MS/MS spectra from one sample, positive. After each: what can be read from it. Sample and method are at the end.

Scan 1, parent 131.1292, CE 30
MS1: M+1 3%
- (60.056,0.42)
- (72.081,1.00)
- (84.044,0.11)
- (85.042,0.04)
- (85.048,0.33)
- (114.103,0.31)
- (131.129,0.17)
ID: [M+H]+ of C5H14N4; probably Agmatine, N=C(N)NCCCCN or a near isomer. Elutes at 9.8 min.
Chance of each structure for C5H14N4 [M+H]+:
  Agmatine, N=C(N)NCCCCN: 45%
  not listed: 55%
Peak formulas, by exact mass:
  72.081: C4H10N+ (CH5N3 lost)
  114.103: C5H12N3+ (NH3 lost)
  131.129: C5H15N4+ (precursor)

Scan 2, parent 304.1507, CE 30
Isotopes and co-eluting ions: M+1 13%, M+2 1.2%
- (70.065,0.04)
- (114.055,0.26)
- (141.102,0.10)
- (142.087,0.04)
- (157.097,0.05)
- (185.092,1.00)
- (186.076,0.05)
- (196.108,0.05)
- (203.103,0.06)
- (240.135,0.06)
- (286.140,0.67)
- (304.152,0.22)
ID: Likely Nicotianamine, NC(CCNC(CCN1CCC1C(=O)O)C(=O)O)C(=O)O (C12H21N3O6, [M+H]+). Elutes at 9.7 min.
Chance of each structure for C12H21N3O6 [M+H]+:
  Nicotianamine, NC(CCNC(CCN1CCC1C(=O)O)C(=O)O)C(=O)O: 76%
  not listed: 24%
Peak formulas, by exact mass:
  70.065: C4H8N+
  114.055: C5H8NO2+ (*CN1CCC1C(=O)O)
  141.102: C7H13N2O+
  142.087: C7H12NO2+
  157.097: C7H13N2O2+
  185.092: C8H13N2O3+
  186.076: C8H12NO4+ (*C(CCN1CCC1C(=O)O)C(=O)O)
  196.108: C9H14N3O2+
  203.103: C8H15N2O4+
  240.135: C11H18N3O3+ (CH2O2 + H2O lost)
  286.140: C12H20N3O5+ (H2O lost)
  304.152: C12H22N3O6+ (precursor)

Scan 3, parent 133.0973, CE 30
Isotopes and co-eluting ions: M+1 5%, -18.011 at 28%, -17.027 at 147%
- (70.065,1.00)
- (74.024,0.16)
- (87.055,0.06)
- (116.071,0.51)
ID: Likely Ornithine, NCCCC(N)C(=O)O (C5H12N2O2, [M+H]+). Class: Carboxylic acids and derivatives. Elutes at 9.7 min.
Chance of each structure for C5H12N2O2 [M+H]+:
  Ornithine, NCCCC(N)C(=O)O: 81%
  not listed: 19%
Peak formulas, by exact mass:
  70.065: C4H8N+ (CH5NO2 lost)
  74.024: C2H4NO2+ (C3H9N lost)
  87.055: C3H7N2O+ (C2H6O lost)
  116.071: C5H10NO2+ (NH3 lost)

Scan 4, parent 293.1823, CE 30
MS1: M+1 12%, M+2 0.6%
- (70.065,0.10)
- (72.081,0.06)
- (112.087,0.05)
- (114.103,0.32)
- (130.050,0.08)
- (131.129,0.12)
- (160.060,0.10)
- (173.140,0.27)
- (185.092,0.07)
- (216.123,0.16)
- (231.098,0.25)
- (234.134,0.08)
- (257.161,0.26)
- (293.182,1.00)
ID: Likely formula C11H24N4O5 ([M+H]+, ion C11H25N4O5+). Elutes at 9.7 min.
Peak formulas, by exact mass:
  70.065: C4H8N+
  72.081: C4H10N+
  112.087: C5H10N3+
  114.103: C5H12N3+
  130.050: C5H8NO3+
  131.129: C5H15N4+
  160.060: C6H10NO4+
  173.140: C7H17N4O+
  185.092: C8H13N2O3+
  216.123: C10H18NO4+ (CH7N3O lost)
  234.134: C10H20NO5+ (CH5N3 lost)
  257.161: C11H21N4O3+ (2 H2O lost)
  293.182: C11H25N4O5+ (precursor)

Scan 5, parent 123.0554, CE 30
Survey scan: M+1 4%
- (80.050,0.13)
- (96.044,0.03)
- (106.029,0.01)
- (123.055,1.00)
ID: Likely Nicotinamide, NC(=O)c1cccnc1 (C6H6N2O, [M+H]+). Elutes at 9.8 min.
Chance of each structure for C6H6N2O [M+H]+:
  Nicotinamide, NC(=O)c1cccnc1: 75%
  not listed: 25%
Peak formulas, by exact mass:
  80.050: C5H6N+ (HNCO lost)
  96.044: C5H6NO+ (HCN lost)
  106.029: C6H4NO+ (NH3 lost)
  123.055: C6H7N2O+ (precursor)

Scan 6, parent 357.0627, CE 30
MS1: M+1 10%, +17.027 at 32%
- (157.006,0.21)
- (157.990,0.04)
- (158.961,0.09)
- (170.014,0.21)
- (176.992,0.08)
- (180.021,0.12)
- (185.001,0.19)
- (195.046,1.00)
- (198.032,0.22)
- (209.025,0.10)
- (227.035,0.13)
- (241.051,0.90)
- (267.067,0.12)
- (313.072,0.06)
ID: Likely iron adduct ion: FeC12H19N3O6+. Elutes at 9.8 min.

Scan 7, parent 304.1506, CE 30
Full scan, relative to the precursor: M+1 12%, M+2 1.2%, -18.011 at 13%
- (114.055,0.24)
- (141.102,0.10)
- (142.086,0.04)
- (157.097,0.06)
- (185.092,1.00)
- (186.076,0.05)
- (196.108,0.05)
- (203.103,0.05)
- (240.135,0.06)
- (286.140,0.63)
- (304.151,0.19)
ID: Likely Nicotianamine, NC(CCNC(CCN1CCC1C(=O)O)C(=O)O)C(=O)O (C12H21N3O6, [M+H]+). Class: Carboxylic acids and derivatives. Elutes at 9.7 min.
Chance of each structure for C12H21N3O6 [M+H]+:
  Nicotianamine, NC(CCNC(CCN1CCC1C(=O)O)C(=O)O)C(=O)O: 76%
  not listed: 24%
Peak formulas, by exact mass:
  114.055: C5H8NO2+ (*CN1CCC1C(=O)O)
  141.102: C7H13N2O+
  142.086: C7H12NO2+
  157.097: C7H13N2O2+
  185.092: C8H13N2O3+
  186.076: C8H12NO4+ (*C(CCN1CCC1C(=O)O)C(=O)O)
  196.108: C9H14N3O2+
  203.103: C8H15N2O4+
  240.135: C11H18N3O3+ (CH2O2 + H2O lost)
  286.140: C12H20N3O5+ (H2O lost)
  304.151: C12H22N3O6+ (precursor)

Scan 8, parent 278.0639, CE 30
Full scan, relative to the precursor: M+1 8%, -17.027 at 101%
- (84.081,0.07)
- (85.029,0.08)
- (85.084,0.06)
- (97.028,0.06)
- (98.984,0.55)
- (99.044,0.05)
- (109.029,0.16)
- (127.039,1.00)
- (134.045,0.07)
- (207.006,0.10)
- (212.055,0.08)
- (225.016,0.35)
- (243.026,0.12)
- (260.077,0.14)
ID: [M+NH4]+ of C6H13O9P; a weak lead is Glucose 6-phosphate, O=P(O)(O)OCC1OC(O)C(O)C(O)C1O or something close to it. Class: Organooxygen compounds. Elutes at 9.8 min.
Chance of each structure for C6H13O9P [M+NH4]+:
  Glucose 6-phosphate, O=P(O)(O)OCC1OC(O)C(O)C(O)C1O: 55%
  not listed: 45%
Peak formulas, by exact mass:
  85.029: C4H5O2+
  97.028: C5H5O2+
  98.984: H4O4P+
  99.044: C5H7O2+
  109.029: C6H5O2+
  127.039: C6H7O3+
  207.006: C6H8O6P+ (H9NO3 lost)
  225.016: C6H10O7P+ (2 H2O + NH3 lost)
  243.026: C6H12O8P+ (H2O + NH3 lost)

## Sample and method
Organism or sample type: Arabidopsis thaliana
Mass spectrometer: Thermo Q Exactive HF hybrid Orbitrap
Method: HILIC amide, positive mode
Material: plant tissue
Study: Arabidopsis Nit1 knockout metabolomics
Accession: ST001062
